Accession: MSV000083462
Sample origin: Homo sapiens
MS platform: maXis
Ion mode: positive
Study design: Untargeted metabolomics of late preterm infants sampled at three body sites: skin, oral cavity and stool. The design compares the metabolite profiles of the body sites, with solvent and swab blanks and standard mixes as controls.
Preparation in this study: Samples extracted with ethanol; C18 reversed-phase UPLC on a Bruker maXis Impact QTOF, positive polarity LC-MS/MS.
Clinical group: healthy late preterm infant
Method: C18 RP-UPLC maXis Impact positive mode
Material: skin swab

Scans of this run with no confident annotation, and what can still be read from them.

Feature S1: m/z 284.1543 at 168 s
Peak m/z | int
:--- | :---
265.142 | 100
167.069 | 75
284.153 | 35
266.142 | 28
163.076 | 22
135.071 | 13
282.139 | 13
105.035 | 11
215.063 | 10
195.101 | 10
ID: Ion formula probably C15H23O5+. The selected precursor is its M+1 isotope peak. Estimated probability 0.52.

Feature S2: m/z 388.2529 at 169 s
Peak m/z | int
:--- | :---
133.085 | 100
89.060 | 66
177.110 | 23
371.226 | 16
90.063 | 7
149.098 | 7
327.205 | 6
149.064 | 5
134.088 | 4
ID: Likely Octaethylene glycol, OCCOCCOCCOCCOCCOCCOCCOCCO (C16H34O9, [M+NH4]+). Class: Organooxygen compounds. Estimated probability 0.89.
Assigned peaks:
- 371.226 C16H35O9+ loss of NH3
- 327.205 C14H31O8+ (*OCCOCCOCCOCCOCCOCCOCCO)
- 133.085 C6H13O3+ (*CCOCCOCCO)
- 89.060 C4H9O2+ (*CCOCCO)
Candidates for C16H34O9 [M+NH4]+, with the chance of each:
- Octaethylene glycol, OCCOCCOCCOCCOCCOCCOCCOCCO: 0.89
- something else: 0.11

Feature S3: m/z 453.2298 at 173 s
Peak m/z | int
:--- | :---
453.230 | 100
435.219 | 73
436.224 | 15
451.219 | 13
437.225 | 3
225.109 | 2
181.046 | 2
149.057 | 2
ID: Ion C19H34N4NaO7+, likely [M+Na]+ of C19H34N4O7; structure open. Another ion of the same compound would help confirm this. Estimated probability 0.87.
Assigned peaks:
- 453.230 C19H34N4NaO7+ precursor
- 435.219 C19H32N4NaO6+ loss of H2O

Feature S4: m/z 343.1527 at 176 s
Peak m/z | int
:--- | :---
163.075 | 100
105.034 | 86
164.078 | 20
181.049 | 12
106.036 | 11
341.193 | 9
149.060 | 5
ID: [M+H]+ of C20H22O5; best candidate, uncertain: Di(propylene glycol) dibenzoate, CC(COCC(C)OC(=O)c1ccccc1)OC(=O)c1ccccc1. Class: Benzene and substituted derivatives. Estimated probability 0.60.
Assigned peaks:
- 181.049 C9H9O4+
- 163.075 C10H11O2+
- 149.060 C9H9O2+
- 105.034 C7H5O+
Candidates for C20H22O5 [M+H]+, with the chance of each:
- Di(propylene glycol) dibenzoate, CC(COCC(C)OC(=O)c1ccccc1)OC(=O)c1ccccc1: 0.60
- 2-(2-benzoyloxypropoxy)propyl benzoate, CC(COC(=O)c1ccccc1)OCC(C)OC(=O)c1ccccc1: 0.11
- 3-(3-benzoyloxypropoxy)propyl benzoate, O=C(OCCCOCCCOC(=O)c1ccccc1)c1ccccc1: 0.10
- 2-(1-benzoyloxypropan-2-yloxy)propyl benzoate, CC(COC(=O)c1ccccc1)OC(C)COC(=O)c1ccccc1: 0.09
- something else: 0.10

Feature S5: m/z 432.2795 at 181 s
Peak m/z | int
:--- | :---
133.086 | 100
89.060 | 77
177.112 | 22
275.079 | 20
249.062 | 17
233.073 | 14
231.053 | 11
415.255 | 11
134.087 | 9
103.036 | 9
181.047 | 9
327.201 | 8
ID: Likely Nonaethylene glycol, OCCOCCOCCOCCOCCOCCOCCOCCOCCO (C18H38O10, [M+NH4]+). Class: Organooxygen compounds. Estimated probability 0.84.
Assigned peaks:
- 415.255 C18H39O10+ loss of NH3
- 327.201 C14H31O8+ (*OCCOCCOCCOCCOCCOCCOCCO)
- 177.112 C8H17O4+ (*CCOCCOCCOCCO)
- 133.086 C6H13O3+ (*CCOCCOCCO)
- 89.060 C4H9O2+ (*CCOCCO)
Candidates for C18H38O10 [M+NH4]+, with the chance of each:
- Nonaethylene glycol, OCCOCCOCCOCCOCCOCCOCCOCCOCCO: 0.84
- something else: 0.16

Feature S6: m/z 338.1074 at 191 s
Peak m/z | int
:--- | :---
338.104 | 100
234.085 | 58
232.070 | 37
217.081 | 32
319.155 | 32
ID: Ion formula probably C18H18NaO5+. The selected precursor is its M+1 isotope peak.

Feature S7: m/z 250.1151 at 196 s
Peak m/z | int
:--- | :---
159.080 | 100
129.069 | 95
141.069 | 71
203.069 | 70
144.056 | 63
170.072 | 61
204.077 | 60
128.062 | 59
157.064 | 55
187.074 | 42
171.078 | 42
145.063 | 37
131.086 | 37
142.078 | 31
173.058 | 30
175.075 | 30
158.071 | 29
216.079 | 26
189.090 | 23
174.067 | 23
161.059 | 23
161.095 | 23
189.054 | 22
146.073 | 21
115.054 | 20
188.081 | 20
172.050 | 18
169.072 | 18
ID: Ion formula probably C14H17O4+. The selected precursor is its M+1 isotope peak. Estimated probability 0.88.

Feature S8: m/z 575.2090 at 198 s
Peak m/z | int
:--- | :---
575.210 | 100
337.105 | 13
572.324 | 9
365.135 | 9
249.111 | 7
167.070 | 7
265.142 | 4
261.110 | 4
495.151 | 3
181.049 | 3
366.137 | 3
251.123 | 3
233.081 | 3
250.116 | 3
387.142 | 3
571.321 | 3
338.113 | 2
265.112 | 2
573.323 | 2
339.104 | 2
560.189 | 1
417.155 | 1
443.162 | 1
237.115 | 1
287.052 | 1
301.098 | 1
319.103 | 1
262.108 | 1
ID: [M+Na]+ of C27H36O12; probably Lyoniside, COc1cc(C2c3c(cc(OC)c(O)c3OC)CC(CO)C2COC2OCC(O)C(O)C2O)cc(OC)c1O or a near isomer. This scan alone may not settle the call. Estimated probability 0.74.
Assigned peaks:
- 575.210 C27H36NaO12+ precursor
- 365.135 C20H22NaO5+
- 339.104 C14H20NaO8+
- 337.105 C18H18NaO5+
Candidates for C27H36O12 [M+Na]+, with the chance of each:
- Lyoniside, COc1cc(C2c3c(cc(OC)c(O)c3OC)CC(CO)C2COC2OCC(O)C(O)C2O)cc(OC)c1O: 0.23
- COc1cc(C2c3c(cc(OC)c(OC4OCC(O)C(O)C4O)c3OC)CC(CO)C2CO)cc(OC)c1O: 0.04
- something else: 0.73

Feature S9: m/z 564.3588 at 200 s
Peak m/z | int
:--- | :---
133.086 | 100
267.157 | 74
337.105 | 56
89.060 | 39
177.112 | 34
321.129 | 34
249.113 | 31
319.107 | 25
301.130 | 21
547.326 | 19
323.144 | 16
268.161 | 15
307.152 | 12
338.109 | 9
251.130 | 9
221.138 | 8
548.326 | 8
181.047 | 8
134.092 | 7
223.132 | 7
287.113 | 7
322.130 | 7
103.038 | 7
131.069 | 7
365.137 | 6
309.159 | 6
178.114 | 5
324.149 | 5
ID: Likely dodecaethylene glycol, OCCOCCOCCOCCOCCOCCOCCOCCOCCOCCOCCOCCO (C24H50O13, [M+NH4]+). Class: Organooxygen compounds. Estimated probability 0.82.
Assigned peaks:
- 548.326 C23H50NO13+ loss of CH4
- 301.130 C14H21O7+
- 287.113 C13H19O7+
- 267.157 C15H23O4+
- 249.113 C14H17O4+
- 223.132 C13H19O3+
- 221.138 C10H21O5+ (*CCOCCOCCOCCOCCO)
- 177.112 C8H17O4+ (*CCOCCOCCOCCO)
- 133.086 C6H13O3+ (*CCOCCOCCO)
- 131.069 C6H11O3+
- 103.038 C4H7O3+
- 89.060 C4H9O2+ (*CCOCCO)
Candidates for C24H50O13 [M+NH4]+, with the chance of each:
- dodecaethylene glycol, OCCOCCOCCOCCOCCOCCOCCOCCOCCOCCOCCOCCO: 0.82
- something else: 0.18

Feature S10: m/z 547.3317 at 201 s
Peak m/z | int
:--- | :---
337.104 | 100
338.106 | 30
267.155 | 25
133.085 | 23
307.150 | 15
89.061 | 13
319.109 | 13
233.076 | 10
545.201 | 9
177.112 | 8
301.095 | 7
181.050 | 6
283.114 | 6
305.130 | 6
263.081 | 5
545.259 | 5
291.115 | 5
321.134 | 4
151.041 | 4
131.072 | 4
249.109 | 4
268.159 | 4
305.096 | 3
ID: Ion formula C24H51O13+; adduct and structure open. This scan alone may not settle the call. Much of the strong signal is not assigned to this ion.

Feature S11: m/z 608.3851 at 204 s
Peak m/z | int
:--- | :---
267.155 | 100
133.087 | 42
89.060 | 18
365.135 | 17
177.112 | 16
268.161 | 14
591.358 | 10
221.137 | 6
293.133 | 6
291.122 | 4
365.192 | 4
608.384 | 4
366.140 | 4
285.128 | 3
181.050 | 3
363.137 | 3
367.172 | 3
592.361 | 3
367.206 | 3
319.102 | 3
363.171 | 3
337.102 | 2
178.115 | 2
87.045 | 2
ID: Ion formula C26H58NO14+; adduct and structure open. Much of the strong signal is not assigned to this ion.

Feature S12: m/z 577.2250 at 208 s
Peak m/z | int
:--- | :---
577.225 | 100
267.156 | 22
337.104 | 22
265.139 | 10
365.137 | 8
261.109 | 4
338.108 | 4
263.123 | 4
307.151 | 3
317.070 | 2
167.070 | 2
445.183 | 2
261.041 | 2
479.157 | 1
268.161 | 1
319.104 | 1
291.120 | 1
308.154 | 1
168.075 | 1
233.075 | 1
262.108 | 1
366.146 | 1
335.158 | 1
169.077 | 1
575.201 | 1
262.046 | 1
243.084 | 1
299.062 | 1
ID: Tentatively Ssioriside, COc1cc(CC(CO)C(COC2OCC(O)C(O)C2O)Cc2cc(OC)c(O)c(OC)c2)cc(OC)c1O or a related isomer (C27H38O12, [M+Na]+). Another ion of the same compound would help confirm this. Estimated probability 0.51.
Assigned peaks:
- 577.225 C27H38NaO12+ precursor
- 445.183 C22H30NaO8+
- 365.137 C20H22NaO5+
- 337.104 C18H18NaO5+
- 335.158 C20H24NaO3+
- 319.104 C13H19O9+
- 267.156 C13H24NaO4+
- 265.139 C13H22NaO4+
- 263.123 C13H20NaO4+
- 261.109 C13H18NaO4+
- 261.041 C13H9O6+

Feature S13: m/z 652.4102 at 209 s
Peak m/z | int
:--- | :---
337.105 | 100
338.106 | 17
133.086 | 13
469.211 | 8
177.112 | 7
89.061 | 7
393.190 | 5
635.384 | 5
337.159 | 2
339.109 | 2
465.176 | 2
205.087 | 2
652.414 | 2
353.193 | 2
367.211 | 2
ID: Ion formula probably C28H62NO15+.

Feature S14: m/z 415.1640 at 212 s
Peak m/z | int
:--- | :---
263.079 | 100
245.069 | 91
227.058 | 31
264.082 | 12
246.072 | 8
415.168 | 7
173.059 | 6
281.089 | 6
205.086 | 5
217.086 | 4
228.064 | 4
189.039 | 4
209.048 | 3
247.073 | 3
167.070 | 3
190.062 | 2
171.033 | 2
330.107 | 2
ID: Ion formula probably C19H27O10+. May be an in-source fragment. Estimated probability 0.63.
Assigned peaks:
- 281.089 C10H17O9+
- 263.079 C10H15O8+
- 227.058 C10H11O6+
- 217.086 C13H13O3+
- 205.086 C12H13O3+
- 173.059 C11H9O2+

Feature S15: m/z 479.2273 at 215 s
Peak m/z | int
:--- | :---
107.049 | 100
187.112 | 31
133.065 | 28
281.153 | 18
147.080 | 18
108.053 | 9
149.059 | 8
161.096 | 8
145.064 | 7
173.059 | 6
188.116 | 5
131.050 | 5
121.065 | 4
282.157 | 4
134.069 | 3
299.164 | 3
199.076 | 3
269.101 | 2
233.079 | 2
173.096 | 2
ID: Tentatively OCC1OC(OC(CCc2ccc(O)cc2)CC(O)CCc2ccc(O)cc2)C(O)C(O)C1O or a related isomer (C25H34O9, [M+H]+). Estimated probability 0.60.
Assigned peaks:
- 281.153 C19H21O2+
- 187.112 C13H15O+
- 173.059 C11H9O2+
- 161.096 C11H13O+
- 149.059 C9H9O2+
- 147.080 C10H11O+
- 145.064 C10H9O+
- 133.065 C9H9O+
- 131.050 C9H7O+
- 121.065 C8H9O+
- 107.049 C7H7O+
Candidates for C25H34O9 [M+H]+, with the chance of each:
- OCC1OC(OC(CCc2ccc(O)cc2)CC(O)CCc2ccc(O)cc2)C(O)C(O)C1O: 0.60
- OCC1OC(OC(CCCCc2ccc(O)c(O)c2)CCc2ccc(O)cc2)C(O)C(O)C1O: 0.05
- something else: 0.35

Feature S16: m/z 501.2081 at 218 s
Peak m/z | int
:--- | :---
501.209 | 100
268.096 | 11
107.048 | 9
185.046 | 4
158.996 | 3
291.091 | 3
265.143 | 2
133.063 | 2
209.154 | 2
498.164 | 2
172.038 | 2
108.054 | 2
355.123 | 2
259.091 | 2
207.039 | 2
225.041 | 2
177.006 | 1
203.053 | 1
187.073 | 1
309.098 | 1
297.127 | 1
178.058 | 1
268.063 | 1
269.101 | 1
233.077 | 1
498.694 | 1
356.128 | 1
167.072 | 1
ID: Ion C25H34NaO9+, likely [M+Na]+ of C25H34O9; structure open. Estimated probability 0.85.
Assigned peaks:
- 501.209 C25H34NaO9+ precursor
- 297.127 C22H17O+
- 233.077 C11H14NaO4+
- 225.041 C10H9O6+
- 187.073 C10H12NaO2+
- 185.046 C8H9O5+
- 167.072 C9H11O3+
- 133.063 C7H10NaO+
Candidates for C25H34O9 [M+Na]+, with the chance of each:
- OCC1OC(OC(CCc2ccc(O)cc2)CC(O)CCc2ccc(O)cc2)C(O)C(O)C1O: 0.51
- something else: 0.49

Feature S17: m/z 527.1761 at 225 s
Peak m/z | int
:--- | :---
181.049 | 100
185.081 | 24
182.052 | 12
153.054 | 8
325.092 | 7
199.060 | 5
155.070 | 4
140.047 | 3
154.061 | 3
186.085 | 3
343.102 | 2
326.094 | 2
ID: Tentatively COc1cc(C(=O)OCC2OC(Oc3cc(OC)c(OC)c(OC)c3)C(O)C(O)C2O)cc(OC)c1O or a related isomer (C24H30O13, [M+H]+). Class: Tannins. Estimated probability 0.53.
Assigned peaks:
- 325.092 C15H17O8+
- 199.060 C9H11O5+
- 185.081 C9H13O4+
- 181.049 C9H9O4+
- 155.070 C8H11O3+
- 153.054 C8H9O3+
Candidates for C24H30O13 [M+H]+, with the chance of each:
- COc1cc(C(=O)OCC2OC(Oc3cc(OC)c(OC)c(OC)c3)C(O)C(O)C2O)cc(OC)c1O: 0.12
- COc1cc(OC)c(OC2OC(COC(=O)c3cc(OC)c(O)c(OC)c3)C(O)C(O)C2O)c(OC)c1 (in silico): 0.04
- something else: 0.84

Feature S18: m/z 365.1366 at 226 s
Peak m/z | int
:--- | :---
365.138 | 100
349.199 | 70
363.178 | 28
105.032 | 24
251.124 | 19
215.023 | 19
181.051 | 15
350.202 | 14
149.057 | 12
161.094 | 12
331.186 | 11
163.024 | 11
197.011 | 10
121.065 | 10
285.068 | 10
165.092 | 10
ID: Ion formula probably C20H22NaO5+. This scan alone may not settle the call.

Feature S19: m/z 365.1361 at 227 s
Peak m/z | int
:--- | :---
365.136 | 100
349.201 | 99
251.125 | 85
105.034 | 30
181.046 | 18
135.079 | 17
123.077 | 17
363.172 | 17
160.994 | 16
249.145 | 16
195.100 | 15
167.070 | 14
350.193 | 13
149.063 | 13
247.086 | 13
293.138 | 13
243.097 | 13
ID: Ion formula probably C20H22NaO5+. This scan alone may not settle the call.
